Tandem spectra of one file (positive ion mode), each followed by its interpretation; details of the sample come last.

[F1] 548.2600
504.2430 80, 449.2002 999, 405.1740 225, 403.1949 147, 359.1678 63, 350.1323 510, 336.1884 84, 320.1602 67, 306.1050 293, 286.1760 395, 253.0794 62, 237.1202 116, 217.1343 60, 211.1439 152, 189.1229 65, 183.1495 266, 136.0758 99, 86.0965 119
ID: Small ions: 136.0758 C8H10NO+, 86.0965 C5H12N+. tR 134 s.

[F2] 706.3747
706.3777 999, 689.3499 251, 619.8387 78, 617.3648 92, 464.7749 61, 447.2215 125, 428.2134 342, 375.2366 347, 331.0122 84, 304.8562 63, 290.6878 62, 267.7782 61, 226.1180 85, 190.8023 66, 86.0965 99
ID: Likely formula C31H53N7O10 ([M+Na]+, ion C31H53N7NaO10+). A better scan would help confirm this. (p = 0.87). tR 143 s.
Peak assignments: 86.0965 C5H12N+; 689.3499 C31H50N6NaO10+; 706.3777 precursor

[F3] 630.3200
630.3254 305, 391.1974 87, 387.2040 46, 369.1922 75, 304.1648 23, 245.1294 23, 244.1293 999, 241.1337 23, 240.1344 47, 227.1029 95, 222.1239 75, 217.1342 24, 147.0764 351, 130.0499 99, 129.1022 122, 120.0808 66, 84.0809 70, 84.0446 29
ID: Small ions: 147.0764 C5H11N2O3+, 130.0499 C5H8NO3+, 129.1022 C6H13N2O+, 120.0808 C8H10N+, 84.0809 C5H10N+. tR 118 s.

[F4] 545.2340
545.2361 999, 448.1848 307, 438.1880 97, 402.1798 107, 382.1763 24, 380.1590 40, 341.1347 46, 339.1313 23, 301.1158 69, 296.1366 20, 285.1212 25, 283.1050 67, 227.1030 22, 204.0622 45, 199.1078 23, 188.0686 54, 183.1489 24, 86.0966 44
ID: Small ions: 86.0966 C5H12N+. Formula candidates: C24H37N2O12+ (93% of fragment height). tR 162 s.

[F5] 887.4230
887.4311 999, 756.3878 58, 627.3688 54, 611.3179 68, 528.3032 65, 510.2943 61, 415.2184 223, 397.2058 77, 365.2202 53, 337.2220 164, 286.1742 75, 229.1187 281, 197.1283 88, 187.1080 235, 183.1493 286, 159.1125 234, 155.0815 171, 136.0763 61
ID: Small ions: 155.0815 C7H11N2O2+, 136.0763 C8H10NO+. tR 184 s.

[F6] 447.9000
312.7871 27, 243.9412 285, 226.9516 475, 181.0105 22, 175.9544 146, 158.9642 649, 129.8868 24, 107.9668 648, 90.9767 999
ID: Reads as inorganic or metal-containing ion. (p = 0.80). tR 403 s.

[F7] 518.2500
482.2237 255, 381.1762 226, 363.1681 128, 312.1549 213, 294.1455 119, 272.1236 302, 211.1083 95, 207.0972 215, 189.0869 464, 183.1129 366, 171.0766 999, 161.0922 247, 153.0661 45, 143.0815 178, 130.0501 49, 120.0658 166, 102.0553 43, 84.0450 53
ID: Small ions: 171.0766 C7H11N2O3+, 161.0922 C6H13N2O3+, 143.0815 C6H11N2O2+, 120.0658 C4H10NO3+, 84.0450 C4H6NO+. tR 62 s.

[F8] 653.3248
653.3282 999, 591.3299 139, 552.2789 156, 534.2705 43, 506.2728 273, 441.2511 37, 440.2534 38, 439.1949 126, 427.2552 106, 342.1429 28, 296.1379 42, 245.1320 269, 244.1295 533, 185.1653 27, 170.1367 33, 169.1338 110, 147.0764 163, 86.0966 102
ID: Likely formula C31H46N6O8 ([M+Na]+, ion C31H46N6NaO8+). This ion alone may not settle the call. (p = 0.77). tR 157 s.
Peak assignments: 86.0966 C5H12N+; 147.0764 C5H11N2O3+; 169.1338 C9H17N2O+; 185.1653 C10H21N2O+; 244.1295 C10H18N3O4+; 245.1320 C19H17+; 296.1379 C15H19N3NaO2+; 342.1429 C16H21N3NaO4+; 427.2552 C20H35N4O6+; 552.2789 C27H39N5NaO6+; 653.3282 precursor

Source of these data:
Organisms in the study include: Pseudomonas, Bacillus
Instrument: Q Exactive
Run details: time: 96 hours; strain: 1606; medium: LB
Study: Pseud Bac timecourse
MassIVE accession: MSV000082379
